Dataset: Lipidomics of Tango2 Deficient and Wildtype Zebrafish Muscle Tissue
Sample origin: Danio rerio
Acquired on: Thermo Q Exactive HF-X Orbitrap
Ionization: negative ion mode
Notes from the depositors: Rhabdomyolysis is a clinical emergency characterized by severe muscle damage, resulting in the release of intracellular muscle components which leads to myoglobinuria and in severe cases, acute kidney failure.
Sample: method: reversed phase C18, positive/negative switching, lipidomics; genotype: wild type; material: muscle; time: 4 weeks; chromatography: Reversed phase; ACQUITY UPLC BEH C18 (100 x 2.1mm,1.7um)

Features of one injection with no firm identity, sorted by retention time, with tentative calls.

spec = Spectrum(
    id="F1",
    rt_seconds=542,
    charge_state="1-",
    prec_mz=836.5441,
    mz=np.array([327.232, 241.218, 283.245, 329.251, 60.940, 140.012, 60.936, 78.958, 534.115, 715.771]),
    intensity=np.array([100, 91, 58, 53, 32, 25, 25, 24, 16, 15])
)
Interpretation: Best ion formula, uncertain: C46H79NO10P-. This ion alone may not settle the call. Confidence 0.79.
Fragment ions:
  329.251 C22H33O2-
  327.232 C15H36O5P-
  283.245 C21H31-
  241.218 C15H29O2-
  140.012 C2H7NO4P-

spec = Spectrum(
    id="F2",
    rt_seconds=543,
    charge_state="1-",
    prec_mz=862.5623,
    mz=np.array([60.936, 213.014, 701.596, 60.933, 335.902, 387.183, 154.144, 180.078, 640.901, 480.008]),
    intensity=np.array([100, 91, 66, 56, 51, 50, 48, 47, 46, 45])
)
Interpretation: Best ion formula, uncertain: C48H81NO10P-. The spectrum may be mixed.

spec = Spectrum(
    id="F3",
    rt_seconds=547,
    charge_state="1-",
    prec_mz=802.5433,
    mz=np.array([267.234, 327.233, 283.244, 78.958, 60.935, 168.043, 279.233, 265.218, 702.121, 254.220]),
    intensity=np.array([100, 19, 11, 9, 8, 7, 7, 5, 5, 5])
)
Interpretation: Tentatively the lipid PC 38:7 (C46H78NO8P, [M-H]-). This ion alone may not settle the call. Confidence 0.57.
Fragment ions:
  283.244 C21H31-
  279.233 C18H31O2-
  267.234 C17H31O2-
  265.218 C17H29O2-

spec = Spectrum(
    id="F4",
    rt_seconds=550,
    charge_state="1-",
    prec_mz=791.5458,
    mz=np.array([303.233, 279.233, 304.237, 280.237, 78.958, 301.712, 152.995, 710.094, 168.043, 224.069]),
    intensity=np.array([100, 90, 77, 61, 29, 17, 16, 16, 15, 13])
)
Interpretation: The ion is C45H77NO8P-. The selected precursor is its M+1 isotope peak.

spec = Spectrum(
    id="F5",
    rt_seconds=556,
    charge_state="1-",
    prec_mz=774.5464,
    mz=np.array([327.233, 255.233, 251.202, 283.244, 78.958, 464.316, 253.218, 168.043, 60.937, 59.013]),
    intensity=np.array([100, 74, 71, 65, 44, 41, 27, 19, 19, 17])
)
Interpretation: Ion C45H77NO7P-, likely [M-H]- of C45H78NO7P; structure open. Class: Glycerophospholipids. Confidence 0.85.
Fragment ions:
  464.316 C23H47NO6P-
  283.244 C21H31-
  255.233 C16H31O2-
  253.218 C16H29O2-
  168.043 C4H11NO4P-

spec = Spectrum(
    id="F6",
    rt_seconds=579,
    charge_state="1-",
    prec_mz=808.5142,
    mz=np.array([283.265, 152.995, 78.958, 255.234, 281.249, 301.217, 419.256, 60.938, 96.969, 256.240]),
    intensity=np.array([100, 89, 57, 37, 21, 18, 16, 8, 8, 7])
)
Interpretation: The ion is C44H75NO10P-.

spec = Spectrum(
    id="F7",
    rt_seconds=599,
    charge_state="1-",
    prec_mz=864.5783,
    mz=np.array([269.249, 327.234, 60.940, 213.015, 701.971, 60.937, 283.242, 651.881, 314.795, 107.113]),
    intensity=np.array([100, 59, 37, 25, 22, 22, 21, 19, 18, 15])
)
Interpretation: Best ion formula, uncertain: C48H83NO10P-. The spectrum may be mixed.

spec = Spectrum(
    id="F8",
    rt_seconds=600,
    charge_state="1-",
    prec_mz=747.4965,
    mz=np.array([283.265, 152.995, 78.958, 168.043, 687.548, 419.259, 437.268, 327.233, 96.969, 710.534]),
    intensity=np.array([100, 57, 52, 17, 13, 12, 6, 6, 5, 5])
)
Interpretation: Ion C43H72O8P-, likely [M-H]- of C43H73O8P; structure open. Class: Glycerophospholipids. Confidence 0.83. The spectrum may be mixed.
Fragment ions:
  437.268 C21H42O7P-
  419.259 C21H40O6P-
  283.265 C18H35O2-
  168.043 C8H8O4-•

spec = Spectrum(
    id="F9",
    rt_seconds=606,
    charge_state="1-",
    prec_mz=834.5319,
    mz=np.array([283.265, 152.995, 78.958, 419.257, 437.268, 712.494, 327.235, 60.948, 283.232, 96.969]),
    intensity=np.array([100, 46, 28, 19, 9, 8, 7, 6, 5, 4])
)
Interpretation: Ion C46H77NO10P-, likely [M-H]- of C46H78NO10P; structure open. Class: Glycerophospholipids. A better scan would help confirm this. Confidence 0.93.
Fragment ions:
  712.494 C39H71NO8P-
  437.268 C21H42O7P-
  419.257 C21H40O6P-
  327.235 C22H31O2-
  283.265 C18H35O2-

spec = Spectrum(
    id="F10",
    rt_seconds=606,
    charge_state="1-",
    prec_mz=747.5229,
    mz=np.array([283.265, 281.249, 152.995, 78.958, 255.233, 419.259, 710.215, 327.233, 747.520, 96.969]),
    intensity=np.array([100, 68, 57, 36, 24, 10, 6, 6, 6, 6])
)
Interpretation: Ion C40H76O10P-, likely [M-H]- of C40H77O10P; structure open. Class: Glycerophospholipids. Confidence 0.70. The spectrum may be mixed.
Fragment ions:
  747.520 C40H76O10P- precursor
  419.259 C21H40O6P-
  327.233 C15H36O5P-
  283.265 C18H35O2-
  281.249 C18H33O2-
  255.233 C16H31O2-

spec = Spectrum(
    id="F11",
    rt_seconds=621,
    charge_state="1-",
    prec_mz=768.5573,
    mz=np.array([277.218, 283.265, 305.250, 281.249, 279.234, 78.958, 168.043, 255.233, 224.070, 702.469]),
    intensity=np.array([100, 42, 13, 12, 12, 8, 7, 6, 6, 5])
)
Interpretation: Ion C43H79NO8P-, likely [M-H]- of C43H80NO8P; structure open. Class: Glycerophospholipids. Confidence 0.90.
Candidates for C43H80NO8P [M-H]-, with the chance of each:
  PE-NMe2(18:3(9Z,12Z,15Z)/18:0), CCC=CCC=CCC=CCCCCCCCC(=O)OCC(COP(=O)(O)OCCN(C)C)OC(=O)CCCCCCCCCCCCCCCCC 29%
  something else 71%
Fragment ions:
  305.250 C20H33O2-
  283.265 C18H35O2-
  281.249 C18H33O2-
  279.234 C18H31O2-
  277.218 C18H29O2-
  255.233 C16H31O2-
  224.070 C7H15NO5P-
  168.043 C4H11NO4P-

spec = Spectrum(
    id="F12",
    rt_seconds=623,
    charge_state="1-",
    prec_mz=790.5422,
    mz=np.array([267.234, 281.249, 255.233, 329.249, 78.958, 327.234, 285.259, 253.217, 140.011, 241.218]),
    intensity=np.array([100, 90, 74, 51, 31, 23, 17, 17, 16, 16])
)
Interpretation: Ion C45H77NO8P-, likely [M-H]- of C45H78NO8P; structure open. Class: Glycerophospholipids. Confidence 0.80. The spectrum may be mixed.
Fragment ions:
  329.249 C22H33O2-
  327.234 C22H31O2-
  285.259 C21H33-
  281.249 C18H33O2-
  267.234 C17H31O2-
  255.233 C16H31O2-
  253.217 C16H29O2-
  241.218 C15H29O2-
  140.011 C6H4O4-•

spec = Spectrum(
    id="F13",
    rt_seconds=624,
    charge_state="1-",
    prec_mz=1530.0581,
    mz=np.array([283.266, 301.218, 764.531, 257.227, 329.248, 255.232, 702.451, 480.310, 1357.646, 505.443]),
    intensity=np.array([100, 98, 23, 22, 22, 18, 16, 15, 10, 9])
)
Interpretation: [2M-H]- of PE 38:5, C43H76NO8P. This ion alone may not settle the call. Confidence 0.92.
Fragment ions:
  283.266 C18H35O2-

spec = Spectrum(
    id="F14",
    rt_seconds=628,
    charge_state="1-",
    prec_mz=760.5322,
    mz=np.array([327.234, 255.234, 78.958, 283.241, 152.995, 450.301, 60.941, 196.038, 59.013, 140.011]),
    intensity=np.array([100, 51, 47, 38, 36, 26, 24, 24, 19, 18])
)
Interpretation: Ion C44H75NO7P-, likely [M-H]- of C44H76NO7P; structure open. Class: Glycerophospholipids. A better scan would help confirm this. Confidence 0.91.
Fragment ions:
  450.301 C22H45NO6P-
  327.234 C22H31O2-
  255.234 C16H31O2-
  196.038 C5H11NO5P-
  140.011 C6H4O4-•

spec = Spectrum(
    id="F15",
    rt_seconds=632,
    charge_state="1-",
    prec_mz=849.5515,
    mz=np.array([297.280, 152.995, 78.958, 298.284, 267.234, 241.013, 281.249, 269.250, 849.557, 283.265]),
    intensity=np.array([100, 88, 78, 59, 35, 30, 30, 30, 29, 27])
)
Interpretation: The ion is C47H79NO10P-. The selected precursor is its M+1 isotope peak.

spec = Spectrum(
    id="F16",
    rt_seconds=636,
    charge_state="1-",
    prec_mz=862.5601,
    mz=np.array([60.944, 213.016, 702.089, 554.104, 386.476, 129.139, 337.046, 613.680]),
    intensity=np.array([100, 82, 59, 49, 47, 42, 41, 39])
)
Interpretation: The ion is C48H81NO10P-. This ion alone may not settle the call. Much of the strong signal is not assigned to this ion. The spectrum may be mixed.

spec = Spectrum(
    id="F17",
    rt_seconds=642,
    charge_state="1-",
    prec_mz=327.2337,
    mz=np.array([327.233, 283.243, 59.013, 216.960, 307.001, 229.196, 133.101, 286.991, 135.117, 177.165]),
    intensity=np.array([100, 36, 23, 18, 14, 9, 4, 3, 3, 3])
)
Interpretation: Probably FA 22:6, C22H32O2, as [M-H]-.

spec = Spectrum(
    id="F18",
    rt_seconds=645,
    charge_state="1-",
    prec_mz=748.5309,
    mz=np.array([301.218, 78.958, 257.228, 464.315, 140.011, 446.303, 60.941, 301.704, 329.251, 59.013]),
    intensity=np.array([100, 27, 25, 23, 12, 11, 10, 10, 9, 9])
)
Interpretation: Ion C43H75NO7P-, likely [M-H]- of C43H76NO7P; structure open. Class: Glycerophospholipids. A better scan would help confirm this. Confidence 0.93.
Fragment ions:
  464.315 C23H47NO6P-
  329.251 C22H33O2-
  301.218 C20H29O2-
  257.228 C19H29-

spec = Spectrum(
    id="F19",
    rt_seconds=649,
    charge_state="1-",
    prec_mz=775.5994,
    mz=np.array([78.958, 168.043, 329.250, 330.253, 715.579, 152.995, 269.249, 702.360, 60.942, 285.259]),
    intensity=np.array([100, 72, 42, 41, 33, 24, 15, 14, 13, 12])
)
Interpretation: The ion is C42H84N2O8P-. Class: Sphingolipids. A better scan would help confirm this. Confidence 0.98. The spectrum may be mixed.
Fragment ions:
  715.579 C40H80N2O6P- loss of C2H4O2
  329.250 C22H33O2-
  285.259 C21H33-
  269.249 C17H33O2-
  168.043 C8H8O4-•

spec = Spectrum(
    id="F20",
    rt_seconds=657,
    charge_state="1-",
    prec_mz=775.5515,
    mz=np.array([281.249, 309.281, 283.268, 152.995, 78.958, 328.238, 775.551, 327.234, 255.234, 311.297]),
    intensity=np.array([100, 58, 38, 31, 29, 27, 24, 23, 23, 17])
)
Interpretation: Ion C42H80O10P-, likely [M-H]- of C42H81O10P; structure open. Class: Glycerophospholipids. A better scan would help confirm this. Confidence 0.87.
Fragment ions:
  775.551 C42H80O10P- precursor
  327.234 C22H31O2-
  311.297 C20H39O2-
  309.281 C20H37O2-
  281.249 C18H33O2-
  255.234 C16H31O2-

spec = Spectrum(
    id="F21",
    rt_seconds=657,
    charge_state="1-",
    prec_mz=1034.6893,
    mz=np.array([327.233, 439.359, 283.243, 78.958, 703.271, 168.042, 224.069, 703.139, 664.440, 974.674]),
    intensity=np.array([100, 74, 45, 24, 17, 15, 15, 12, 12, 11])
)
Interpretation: Mass differences fit C2H4O2 to 974.674. Fragments with one fitting formula: 168.042 C6H6N3O3-. No confident formula. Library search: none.

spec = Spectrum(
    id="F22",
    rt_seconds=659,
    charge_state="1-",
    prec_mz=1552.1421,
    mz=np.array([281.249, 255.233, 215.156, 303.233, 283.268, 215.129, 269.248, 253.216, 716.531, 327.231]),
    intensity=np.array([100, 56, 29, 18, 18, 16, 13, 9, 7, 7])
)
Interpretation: Best ion formula, uncertain: C85H165O19P2-. Confidence 0.65.
Fragment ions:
  327.231 C15H36O5P-
  281.249 C18H33O2-
  255.233 C16H31O2-
  215.129 C11H19O4-

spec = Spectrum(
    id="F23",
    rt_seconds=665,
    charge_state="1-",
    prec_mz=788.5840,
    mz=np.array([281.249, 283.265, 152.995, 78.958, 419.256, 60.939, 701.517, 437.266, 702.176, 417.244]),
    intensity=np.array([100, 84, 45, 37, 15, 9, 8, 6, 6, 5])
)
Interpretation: Ion C43H83NO9P-, likely [M-H]- of C43H84NO9P; structure open. Class: Glycerophospholipids. Confidence 0.78. The spectrum may be mixed.
Fragment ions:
  701.517 C39H74O8P- loss of C4H9NO
  283.265 C18H35O2-
  281.249 C18H33O2-

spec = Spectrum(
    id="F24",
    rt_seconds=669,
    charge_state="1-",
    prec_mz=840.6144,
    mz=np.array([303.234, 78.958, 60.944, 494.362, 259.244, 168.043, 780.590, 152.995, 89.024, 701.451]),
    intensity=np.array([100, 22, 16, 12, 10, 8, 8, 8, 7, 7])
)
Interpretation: Best ion formula, uncertain: C47H87NO9P-.
Fragment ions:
  494.362 C29H50O6-•
  303.234 C20H31O2-
  259.244 C19H31-

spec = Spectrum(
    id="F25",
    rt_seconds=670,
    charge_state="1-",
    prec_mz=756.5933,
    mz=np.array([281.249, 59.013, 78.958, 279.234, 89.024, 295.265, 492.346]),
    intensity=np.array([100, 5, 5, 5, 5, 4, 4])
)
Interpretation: Best ion formula, uncertain: C43H83NO7P-. This ion alone may not settle the call. Confidence 0.56.
Fragment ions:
  281.249 C18H33O2-
  279.234 C18H31O2-

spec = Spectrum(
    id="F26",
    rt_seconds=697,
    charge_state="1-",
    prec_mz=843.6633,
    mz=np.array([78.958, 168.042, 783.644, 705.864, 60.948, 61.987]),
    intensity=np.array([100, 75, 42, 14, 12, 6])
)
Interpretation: The ion is C47H92N2O8P-.

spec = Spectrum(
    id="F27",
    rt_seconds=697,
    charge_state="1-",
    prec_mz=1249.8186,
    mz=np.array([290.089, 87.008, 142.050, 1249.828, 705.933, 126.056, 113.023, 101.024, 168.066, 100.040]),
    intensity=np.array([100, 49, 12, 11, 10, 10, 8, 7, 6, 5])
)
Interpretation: Best ion formula, uncertain: C64H117N2O21-. This ion alone may not settle the call. Confidence 0.64.
Fragment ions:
  1249.828 C64H117N2O21- precursor
  290.089 C11H16NO8-
  126.056 C6H8NO2-

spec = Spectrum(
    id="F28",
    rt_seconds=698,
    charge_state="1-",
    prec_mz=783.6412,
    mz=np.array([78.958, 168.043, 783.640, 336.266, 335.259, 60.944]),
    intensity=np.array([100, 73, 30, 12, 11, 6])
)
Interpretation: Best ion formula, uncertain: C45H88N2O6P-. This ion alone may not settle the call.

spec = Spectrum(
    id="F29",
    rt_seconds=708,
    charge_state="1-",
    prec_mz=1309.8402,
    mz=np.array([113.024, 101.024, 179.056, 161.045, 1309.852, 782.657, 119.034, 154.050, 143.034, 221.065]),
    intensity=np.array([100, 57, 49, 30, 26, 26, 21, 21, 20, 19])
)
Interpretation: The ion is C66H121N2O23-.

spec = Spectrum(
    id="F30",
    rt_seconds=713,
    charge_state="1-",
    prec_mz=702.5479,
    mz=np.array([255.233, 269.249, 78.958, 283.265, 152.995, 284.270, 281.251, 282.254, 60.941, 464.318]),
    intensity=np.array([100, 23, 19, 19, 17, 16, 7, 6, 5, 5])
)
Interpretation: Ion C39H77NO7P-, likely [M-H]- of C39H78NO7P; structure open. Class: Glycerophospholipids. Confidence 0.93.
Fragment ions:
  464.318 C23H47NO6P-
  283.265 C18H35O2-
  281.251 C18H33O2-
  269.249 C17H33O2-
  255.233 C16H31O2-

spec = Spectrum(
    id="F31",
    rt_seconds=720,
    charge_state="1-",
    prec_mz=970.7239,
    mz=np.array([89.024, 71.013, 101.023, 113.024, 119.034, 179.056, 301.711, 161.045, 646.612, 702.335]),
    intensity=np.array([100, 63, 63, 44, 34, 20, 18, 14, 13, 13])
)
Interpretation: The ion is C54H100NO13-. A better scan would help confirm this.

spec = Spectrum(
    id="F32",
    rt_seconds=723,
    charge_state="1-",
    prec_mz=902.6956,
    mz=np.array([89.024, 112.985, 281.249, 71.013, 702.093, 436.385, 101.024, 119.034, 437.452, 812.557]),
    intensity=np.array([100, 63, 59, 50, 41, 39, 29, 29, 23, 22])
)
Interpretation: Best ion formula, uncertain: C50H96NO12-.

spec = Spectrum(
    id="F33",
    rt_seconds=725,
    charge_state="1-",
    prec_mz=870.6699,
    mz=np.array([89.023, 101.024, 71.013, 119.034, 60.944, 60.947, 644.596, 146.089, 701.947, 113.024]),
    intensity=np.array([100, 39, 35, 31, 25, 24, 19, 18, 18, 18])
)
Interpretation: Best ion formula, uncertain: C49H92NO11-.

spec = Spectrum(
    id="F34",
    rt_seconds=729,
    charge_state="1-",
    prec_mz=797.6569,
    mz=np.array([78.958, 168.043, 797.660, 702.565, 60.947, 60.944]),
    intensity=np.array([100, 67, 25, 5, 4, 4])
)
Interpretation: Best ion formula, uncertain: C46H90N2O6P-. This ion alone may not settle the call.
